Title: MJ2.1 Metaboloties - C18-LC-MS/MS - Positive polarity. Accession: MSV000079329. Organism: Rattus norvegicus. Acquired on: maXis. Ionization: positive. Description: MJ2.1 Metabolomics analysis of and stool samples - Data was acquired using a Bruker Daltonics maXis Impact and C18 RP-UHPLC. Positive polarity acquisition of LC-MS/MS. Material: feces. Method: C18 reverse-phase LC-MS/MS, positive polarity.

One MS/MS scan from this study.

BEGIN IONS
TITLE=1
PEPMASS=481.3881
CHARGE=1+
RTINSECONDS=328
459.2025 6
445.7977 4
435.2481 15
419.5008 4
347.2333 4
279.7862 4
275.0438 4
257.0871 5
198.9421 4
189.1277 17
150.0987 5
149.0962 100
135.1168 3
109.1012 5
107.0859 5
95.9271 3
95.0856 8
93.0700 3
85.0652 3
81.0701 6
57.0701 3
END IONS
Likely formula C29H52O5 ([M+H]+, ion C29H53O5+). A better scan would help confirm this.
Assigned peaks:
81.0701 C6H9+
95.0856 C7H11+
107.0859 C8H11+
109.1012 C8H13+
149.0962 C10H13O+
189.1277 C13H17O+
